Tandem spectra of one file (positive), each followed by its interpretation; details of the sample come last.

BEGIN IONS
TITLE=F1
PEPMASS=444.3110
444.3113 100 precursor
320.2585 14 C20H34NO2+ (C7H8O2 lost)
308.2591 4 C19H34NO2+ (C8H8O2 lost)
298.1807 3 C19H24NO2+ (C8H18O2 lost)
162.1279 2 C11H16N+
137.0599 28 C8H9O2+
119.0495 10 C8H7O+
107.0860 3 C8H11+
91.0549 18 C7H7+
81.0706 3 C6H9+
END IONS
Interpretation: Ion C27H42NO4+, likely [M+H]+ of C27H41NO4; structure open. Confidence 0.84. Energy setting: 27.5.

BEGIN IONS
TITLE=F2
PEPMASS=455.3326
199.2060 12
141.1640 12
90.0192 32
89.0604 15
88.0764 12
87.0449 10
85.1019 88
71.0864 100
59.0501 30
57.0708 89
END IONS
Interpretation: Fragments with one fitting formula: 141.1640 C10H21+, 89.0604 C4H9O2+, 88.0764 C4H10NO+, 85.1019 C6H13+. Formula: undetermined. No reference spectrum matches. Energy setting: 27.5.

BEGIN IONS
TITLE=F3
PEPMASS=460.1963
460.1964 100 precursor
442.1862 8 C24H28NO7+ (H2O lost)
430.1869 11 C23H28NO7+ (CH2O lost)
330.1703 10 C19H24NO4+ (C5H6O4 lost)
298.1443 14 C18H20NO3+ (C6H10O5 lost)
280.1334 18 C18H18NO2+ (C6H12O6 lost)
270.1489 8 C17H20NO2+ (C7H10O6 lost)
266.1176 9 C17H16NO2+ (C7H14O6 lost)
89.0603 10 C4H9O2+
73.0292 20 C3H5O2+
END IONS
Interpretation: Ion formula probably C24H30NO8+. Confidence 0.88. Energy setting: 27.5.

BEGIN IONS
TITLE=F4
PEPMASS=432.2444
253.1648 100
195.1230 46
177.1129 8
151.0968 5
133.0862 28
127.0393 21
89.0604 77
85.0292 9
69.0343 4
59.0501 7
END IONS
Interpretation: Tentative formulas, best first: C17H38NO11+ 0.52. The first would be C17H34O11 as [M+NH4]+. Under C17H38NO11+: assigned ions: 253.1648 C11H25O6+, 195.1230 C8H19O5+, 177.1129 C8H17O4+, 151.0968 C6H15O4+, 133.0862 C6H13O3+, 127.0393 C6H7O3+, 89.0604 C4H9O2+, 85.0292 C4H5O2+, 59.0501 C3H7O+. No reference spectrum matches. Energy setting: 27.5.

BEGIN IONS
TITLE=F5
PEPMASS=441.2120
441.2147 12 precursor
193.1589 94 C13H21O+
175.1484 14 C13H19+
137.0962 100 C9H13O+
135.1169 10 C10H15+
127.0392 11 C6H7O3+
109.1016 10 C8H13+
109.0288 10 C6H5O2+
81.0342 11 C5H5O+
69.0343 16 C4H5O+
END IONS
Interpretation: Ion C22H33O9+, likely [M+H]+ of C22H32O9; structure open. Confidence 0.77. Energy setting: 27.5.

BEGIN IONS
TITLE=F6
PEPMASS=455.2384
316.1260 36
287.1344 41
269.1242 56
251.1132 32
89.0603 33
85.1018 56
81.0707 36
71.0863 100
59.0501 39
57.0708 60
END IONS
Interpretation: Fragments with one fitting formula: 89.0603 C4H9O2+, 85.1018 C6H13+. Often a marker: 89.0603 (polyethylene glycol unit); isomers are possible. Formula: undetermined. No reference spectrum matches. Energy setting: 27.5.

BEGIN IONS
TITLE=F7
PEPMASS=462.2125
462.2130 30 precursor
430.1863 9 C23H28NO7+ (CH4O lost)
268.1333 100 C17H18NO2+ (C7H14O6 lost)
253.1099 24 C16H15NO2+•
251.1096 5
238.0864 6 C15H12NO2+
236.1071 8 C16H14NO+
225.1146 5
219.0805 7 C16H11O+
191.0856 6 C15H11+
END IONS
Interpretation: Ion formula probably C24H32NO8+. Confidence 0.70. Energy setting: 27.5.
Possible structures for C24H31NO8 [M+H]+ (probability): grycoerysodine, COc1cc2c(cc1OC1OC(CO)C(O)C(O)C1O)CCN1CC=C3C=CC(OC)CC321 0.24; not listed 0.76

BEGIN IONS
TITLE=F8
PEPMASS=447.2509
447.2506 16 precursor
335.2581 100 C21H35O3+ (CH5O4P lost)
169.0264 23 C4H10O5P+
113.0003 71 CH6O4P+
95.0861 32 C7H11+
93.0705 27 C7H9+
81.0707 42 C6H9+
79.0550 24 C6H7+
67.0551 35 C5H7+
57.0345 16 C3H5O+
END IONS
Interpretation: Ion formula probably C22H40O7P+. Confidence 0.54. Energy setting: 27.5.
Possible structures for C22H39O7P [M+H]+ (probability): CCC=CCC=CCC=CCCCCCCCC(=O)OCC(O)COP(=O)(O)OC (in silico) 0.17; not listed 0.83

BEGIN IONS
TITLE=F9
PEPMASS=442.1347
194.0813 44 C10H12NO3+
180.0657 27 C9H10NO3+
134.0601 38 C8H8NO+
127.0392 22 C6H7O3+
109.0288 15 C6H5O2+
97.0290 17 C5H5O2+
91.0548 100 C7H7+
87.0084 11 C3H3O3+
85.0291 27 C4H5O2+
81.0342 12 C5H5O+
END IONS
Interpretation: Ion formula probably C19H24NO11+. Confidence 0.59. Energy setting: 27.5.

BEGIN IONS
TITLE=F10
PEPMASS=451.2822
339.2894 47 C21H39O3+ (CH5O4P lost)
169.0262 100 C4H10O5P+
113.0003 93 CH6O4P+
95.0863 9 C7H11+
83.0863 12 C6H11+
81.0707 9 C6H9+
69.0707 16 C5H9+
67.0551 8 C5H7+
57.0708 8 C4H9+
55.0551 12 C4H7+
END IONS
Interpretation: [M+H]+ of C22H43O7P; a weak lead is CCCCCCCCC=CCCCCCCCC(=O)OCC(O)COP(=O)(O)OC or something close to it. Confidence 0.50. Energy setting: 27.5.
Possible structures for C22H43O7P [M+H]+ (probability): CCCCCCCCC=CCCCCCCCC(=O)OCC(O)COP(=O)(O)OC 0.50; CCCCCCCCC=CCCCCCCCC(=O)OC(CO)COP(=O)(O)OC 0.07; not listed 0.43

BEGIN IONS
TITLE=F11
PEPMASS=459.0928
459.0926 93 precursor
284.0680 40 C16H12O5+•
283.0602 100 C16H11O5+ (C6H8O6 lost)
256.0732 8
255.0654 8 C15H11O4+
213.0548 6 C13H9O3+
211.1696 8
121.0288 6 C7H5O2+
99.0810 6 C6H11O+
85.0291 5 C4H5O2+
END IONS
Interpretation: Ion C22H19O11+, likely [M+H]+ of C22H18O11; structure open. Confidence 0.81. Energy setting: 27.5.
Possible structures for C22H18O11 [M+H]+ (probability): O=C(O)C1OC2(Cc3c(cc(O)c4c(=O)cc(-c5ccc(O)cc5)oc34)O2)C(O)C(O)C1O (in silico) 0.13; not listed 0.87

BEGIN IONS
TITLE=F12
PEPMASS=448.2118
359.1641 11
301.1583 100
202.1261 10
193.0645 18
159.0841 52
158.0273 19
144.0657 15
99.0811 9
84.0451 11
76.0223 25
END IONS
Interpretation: Fragments with one fitting formula: 144.0657 C6H10NO3+, 99.0811 C6H11O+, 84.0451 C4H6NO+. Tentative formulas, best first: C19H34N3O7S+ 0.14. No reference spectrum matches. Energy setting: 27.5.

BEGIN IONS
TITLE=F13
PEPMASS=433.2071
283.0602 52
253.1437 90 C14H21O4+ (C6H12O6 lost)
235.1330 100 C14H19O3+ (C6H14O7 lost)
217.1225 82 C14H17O2+
211.1326 36 C12H19O3+
147.1170 42 C11H15+
121.0651 57 C8H9O+
95.0861 36 C7H11+
93.0705 45 C7H9+
81.0706 40 C6H9+
END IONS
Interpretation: Ion C20H33O10+, likely [M+H]+ of C20H32O10; structure open. Confidence 0.86. Energy setting: 27.5.

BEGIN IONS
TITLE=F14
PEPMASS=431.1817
431.1840 31 precursor
399.1552 100 C21H23N2O6+ (CH4O lost)
353.1499 22 C20H21N2O4+ (C2H6O3 lost)
267.1129 70 C16H15N2O2+ (C6H12O5 lost)
239.1180 53 C15H15N2O+ (C7H12O6 lost)
223.1230 79 C15H15N2+
221.1074 71 C15H13N2+
208.0993 19 C14H12N2+•
207.0919 38 C14H11N2+
194.0974 11 C14H12N+
END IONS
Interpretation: Ion formula probably C22H27N2O7+. Confidence 0.65. Energy setting: 27.5.

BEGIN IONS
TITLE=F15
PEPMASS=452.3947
243.2321 17 C15H31O2+
185.1902 12 C12H25O+
155.1795 11 C11H23+
117.0913 17 C6H13O2+
89.0604 10
85.1019 76 C6H13+
73.0292 20 C3H5O2+
71.0864 100 C5H11+
59.0501 51 C3H7O+
57.0708 88 C4H9+
END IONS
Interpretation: [M+NH4]+ of C24H50O6; a weak lead is CCCCCCCCCCCCCCOCCOCCOCCOCCOCCO or something close to it. Likely class: Organooxygen compounds. Confidence 0.51. Energy setting: 27.5.
Possible structures for C24H50O6 [M+NH4]+ (probability): CCCCCCCCCCCCCCOCCOCCOCCOCCOCCO 0.35; not listed 0.65

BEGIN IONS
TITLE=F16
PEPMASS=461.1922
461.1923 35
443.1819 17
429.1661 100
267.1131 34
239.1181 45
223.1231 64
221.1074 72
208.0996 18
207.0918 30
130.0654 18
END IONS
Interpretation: Mass differences fit H2O to 443.1819, CH4O to 429.1661. Tentative formulas, best first: C23H29N2O8+ 0.87. The first would be C23H28N2O8 as [M+H]+. Under C23H29N2O8+: fragment formulas: 443.1819 C23H27N2O7+, 429.1661 C22H25N2O7+, 267.1131 C16H15N2O2+, 239.1181 C15H15N2O+, 223.1231 C15H15N2+, 221.1074 C15H13N2+, 207.0918 C14H11N2+, 130.0654 C9H8N+. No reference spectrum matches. Energy setting: 27.5.

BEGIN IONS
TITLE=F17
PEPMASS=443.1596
443.1599 100 precursor
411.1541 10
281.1068 60 C12H17N4O2S+ (C6H10O5 lost)
223.1235 5
221.1078 6
123.0794 95 C6H9N3+•
122.0716 96 C6H8N3+
85.0291 5 C4H5O2+
82.0533 9
81.0455 19 C4H5N2+
END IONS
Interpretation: Ion formula probably C18H27N4O7S+. Confidence 0.67. Energy setting: 27.5.
Possible structures for C18H26N4O7S [M+H]+ (probability): Cc1ncc(Cn2c(C)c(CCOC3OC(CO)C(O)C(O)C3O)sc2=O)c(N)n1 (in silico) 0.17; not listed 0.83

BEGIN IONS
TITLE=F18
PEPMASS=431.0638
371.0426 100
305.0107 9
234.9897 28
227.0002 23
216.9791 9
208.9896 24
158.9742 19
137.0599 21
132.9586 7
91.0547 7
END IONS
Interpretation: Probably not a sample metabolite as such: iron adduct ion, FeC16H23O10+. Confidence 0.54. Energy setting: 27.5.

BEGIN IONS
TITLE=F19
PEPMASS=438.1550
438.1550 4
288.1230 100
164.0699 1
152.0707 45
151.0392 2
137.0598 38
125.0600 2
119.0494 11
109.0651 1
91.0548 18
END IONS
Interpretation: Tentative formulas, best first: C24H24NO7+ 0.89. Under C24H24NO7+: fragment formulas: 288.1230 C16H18NO4+, 152.0707 C8H10NO2+, 137.0598 C8H9O2+, 119.0494 C8H7O+, 91.0548 C7H7+. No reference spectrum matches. Energy setting: 27.5.

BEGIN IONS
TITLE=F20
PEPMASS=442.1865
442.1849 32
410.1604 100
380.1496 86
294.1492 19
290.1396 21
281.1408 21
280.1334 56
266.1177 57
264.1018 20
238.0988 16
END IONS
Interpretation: Mass differences fit CH4O to 410.1604, C6H10O5 to 280.1334. Tentative formulas, best first: C24H28NO7+ 0.89. Under C24H28NO7+: fragments: 410.1604 C23H24NO6+, 380.1496 C22H22NO5+, 294.1492 C19H20NO2+, 290.1396 C16H20NO4+, 280.1334 C18H18NO2+, 266.1177 C17H16NO2+, 264.1018 C17H14NO2+. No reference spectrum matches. Energy setting: 27.5.

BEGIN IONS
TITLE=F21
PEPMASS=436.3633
271.2632 14 C17H35O2+ (C6H15NO4 lost)
213.2215 15 C14H29O+
155.1797 10 C11H23+
117.0913 12 C6H13O2+
99.1173 13 C7H15+
85.1019 69 C6H13+
73.0292 29 C3H5O2+
71.0863 81 C5H11+
59.0501 31 C3H7O+
57.0708 100 C4H9+
END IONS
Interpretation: Ion C23H50NO6+, likely [M+NH4]+ of C23H46O6; structure open. Confidence 0.87. Energy setting: 27.5.

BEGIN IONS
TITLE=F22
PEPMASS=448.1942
448.1941 100 precursor
406.1721 13 C18H24N5O6+ (CH2N2 lost)
302.1248 26 C14H16N5O3+ (C5H10N2O3 lost)
284.1143 8
259.1190 71 C13H15N4O2+ (C6H11N3O4 lost)
230.0925 9 C12H12N3O2+
202.0976 12 C11H12N3O+
132.0446 18 C8H6NO+
126.0664 8 C5H8N3O+
120.0447 12 C7H6NO+
END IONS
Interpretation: Tentatively NC1=NC2NCC(CNc3ccc(C(=O)NC(CCC(=O)O)C(=O)O)cc3)NC2C(=O)N1 (C19H25N7O6, [M+H]+). Likely class: Carboxylic acids and derivatives. Confidence 0.58. Energy setting: 27.5.
Possible structures for C19H25N7O6 [M+H]+ (probability): NC1=NC2NCC(CNc3ccc(C(=O)NC(CCC(=O)O)C(=O)O)cc3)NC2C(=O)N1 0.58; not listed 0.42

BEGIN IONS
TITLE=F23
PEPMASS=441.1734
441.1731 100 precursor
397.1836 32 C18H30NaO8+ (CO2 lost)
355.1726 10 C16H28NaO7+ (C3H2O3 lost)
289.0529 4 C9H14NaO9+ (C10H16O lost)
263.1988 8 C15H28NaO2+ (C4H2O8 lost)
203.0528 7 C6H12NaO6+
201.0373 6 C6H10NaO6+
194.0810 4
134.0605 4
91.0549 9 C7H7+
END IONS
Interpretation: Ion formula probably C19H30NaO10+. The call may need more than this one scan. Confidence 0.69. Energy setting: 27.5.

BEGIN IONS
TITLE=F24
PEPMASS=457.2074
209.1537 41 C13H21O2+
191.1432 100 C13H19O+
173.1327 30 C13H17+
147.1169 13 C11H15+
135.0806 21 C9H11O+
133.1013 27 C10H13+
131.0858 13 C10H11+
109.0653 34 C7H9O+
107.0859 16 C8H11+
85.0292 17 C4H5O2+
END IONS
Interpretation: Ion C22H33O10+, likely [M+H]+ of C22H32O10; structure open. Confidence 0.89. Energy setting: 27.5.
Possible structures for C22H32O10 [M+H]+ (probability): CC1=CC(=O)CC(C)(C)C1C=CC(C)OC1OC(COC(=O)CC(=O)O)C(O)C(O)C1O (in silico) 0.08; CC(=O)C=CC1=C(C)CC(OC2OC(COC(=O)CC(=O)O)C(O)C(O)C2O)CC1(C)C (in silico) 0.04; not listed 0.88

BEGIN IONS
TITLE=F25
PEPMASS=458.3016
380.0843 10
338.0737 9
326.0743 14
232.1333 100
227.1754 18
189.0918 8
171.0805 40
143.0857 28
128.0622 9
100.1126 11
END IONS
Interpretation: Fragments with one fitting formula: 143.0857 C11H11+, 100.1126 C6H14N+. Tentative formulas, best first: C26H40N3O4+ 0.40. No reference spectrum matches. Energy setting: 27.5.

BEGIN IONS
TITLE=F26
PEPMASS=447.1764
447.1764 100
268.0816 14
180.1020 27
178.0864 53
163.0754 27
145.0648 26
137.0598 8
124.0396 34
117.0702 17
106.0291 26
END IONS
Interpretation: Tentative formulas, best first: C22H27N2O8+ 0.65. The first would be C22H26N2O8 as [M+H]+. Under C22H27N2O8+: peaks explained: 268.0816 C12H14NO6+, 180.1020 C10H14NO2+, 178.0864 C10H12NO2+, 163.0754 C10H11O2+, 145.0648 C10H9O+, 137.0598 C8H9O2+, 124.0396 C6H6NO2+, 117.0702 C9H9+, 106.0291 C6H4NO+. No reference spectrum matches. Energy setting: 27.5.

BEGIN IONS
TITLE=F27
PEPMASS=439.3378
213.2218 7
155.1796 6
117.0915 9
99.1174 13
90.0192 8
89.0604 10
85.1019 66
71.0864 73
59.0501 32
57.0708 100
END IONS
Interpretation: Fragments with one fitting formula: 155.1796 C11H23+, 117.0915 C6H13O2+, 99.1174 C7H15+, 89.0604 C4H9O2+, 85.1019 C6H13+. Formula: undetermined. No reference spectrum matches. Energy setting: 27.5.

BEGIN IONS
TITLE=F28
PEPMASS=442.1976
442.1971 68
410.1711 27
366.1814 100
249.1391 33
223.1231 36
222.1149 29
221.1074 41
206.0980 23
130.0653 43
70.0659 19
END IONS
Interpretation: Mass differences fit CH4O to 410.1711. Tentative formulas, best first: C23H28N3O6+ 0.65. The first would be C23H27N3O6 as [M+H]+. Under C23H28N3O6+: peaks explained: 410.1711 C22H24N3O5+, 366.1814 C21H24N3O3+, 249.1391 C17H17N2+, 223.1231 C15H15N2+, 221.1074 C15H13N2+, 130.0653 C9H8N+, 70.0659 C4H8N+. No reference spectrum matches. Energy setting: 27.5.

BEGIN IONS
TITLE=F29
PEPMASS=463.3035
463.3036 100 precursor
445.2931 49 C25H42NaO5+ (H2O lost)
287.0555 13
151.0392 3 C8H7O3+
105.0704 3 C8H9+
95.0862 4 C7H11+
93.0705 5 C7H9+
81.0706 7 C6H9+
79.0549 4 C6H7+
67.0553 5
END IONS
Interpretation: Ion C25H44NaO6+, likely [M+Na]+ of C25H44O6; structure open. Confidence 0.75. Energy setting: 27.5.

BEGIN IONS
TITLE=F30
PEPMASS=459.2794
355.0700 2
193.0863 3
177.1124 14 C8H17O4+ (*CCOCCOCCOCCO)
133.0862 56 C6H13O3+ (*CCOCCOCCO)
127.0392 3
89.0604 100 C4H9O2+ (*CCOCCO)
87.0447 7 C4H7O2+
86.0971 3
85.0291 4
70.0660 5
END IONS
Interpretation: [M+H]+ of C20H42O11, probably decaethylene glycol, OCCOCCOCCOCCOCCOCCOCCOCCOCCOCCO. Likely class: Organooxygen compounds. Confidence 0.89. Energy setting: 27.5.
Possible structures for C20H42O11 [M+H]+ (probability): decaethylene glycol, OCCOCCOCCOCCOCCOCCOCCOCCOCCOCCO 0.89; not listed 0.11

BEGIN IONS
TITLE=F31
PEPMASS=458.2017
458.2017 55 precursor
440.1694 61 C21H28O10+•
368.1503 100 C21H22NO5+ (H10O5 lost)
177.0787 65 C10H11NO2+•
137.0600 70 C8H9O2+
133.1015 76 C10H13+
127.0393 62 C6H7O3+
122.0605 62
105.0705 52 C8H9+
91.0547 59 C7H7+
END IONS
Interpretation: Ion formula probably C21H32NO10+. Confidence 0.81. Energy setting: 27.5.

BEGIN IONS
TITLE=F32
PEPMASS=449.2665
337.2739 100 C21H37O3+ (CH5O4P lost)
169.0263 36 C4H10O5P+
113.0003 67 CH6O4P+
109.1018 11 C8H13+
95.0861 28 C7H11+
83.0862 12 C6H11+
81.0706 34 C6H9+
69.0707 18 C5H9+
67.0551 34 C5H7+
55.0552 15 C4H7+
END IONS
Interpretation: [M+H]+ of C22H41O7P; a weak lead is CCCCCC=CCC=CCCCCCCCC(=O)OCC(O)COP(=O)(O)OC or something close to it. Confidence 0.52. Energy setting: 27.5.
Possible structures for C22H41O7P [M+H]+ (probability): CCCCCC=CCC=CCCCCCCCC(=O)OCC(O)COP(=O)(O)OC 0.52; CCCCCC=CCC=CCCCCCCCC(=O)OC(CO)COP(=O)(O)OC (in silico) 0.04; not listed 0.44

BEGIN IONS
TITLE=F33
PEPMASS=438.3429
421.3545 13
239.1490 23 C10H23O6+ (C12H25NO lost)
199.2055 14 C13H27O+
133.0862 21 C6H13O3+
89.0604 47 C4H9O2+
85.1019 84 C6H13+
73.0292 41 C3H5O2+
71.0863 100 C5H11+
59.0500 19 C3H7O+
57.0708 97 C4H9+
END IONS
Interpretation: Ion C22H48NO7+, likely [M+NH4]+ of C22H44O7; structure open. Confidence 0.81. Energy setting: 27.5.

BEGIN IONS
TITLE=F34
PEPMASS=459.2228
211.1694 100 C13H23O2+
193.1590 24 C13H21O+
175.1483 24 C13H19+
137.0960 19 C9H13O+
135.1168 14 C10H15+
133.1013 15 C10H13+
119.0860 12 C9H11+
109.1015 15 C8H13+
95.0861 11 C7H11+
85.0290 13 C4H5O2+
END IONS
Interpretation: [M+H]+ of C22H34O10; a weak lead is CC1=CC(=O)CC(C)(C)C1CCC(C)OC1OC(COC(=O)CC(=O)O)C(O)C(O)C1O or something close to it. Likely class: Fatty Acyls. Confidence 0.67. Energy setting: 27.5.
Possible structures for C22H34O10 [M+H]+ (probability): CC1=CC(=O)CC(C)(C)C1CCC(C)OC1OC(COC(=O)CC(=O)O)C(O)C(O)C1O 0.67; not listed 0.33

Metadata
Organism listed for the study: Erythrina variegata
Mass spectrometer: Q Exactive
Title: Reference metabolome of Erythrina variegata, several tissues, redundant spectra removed
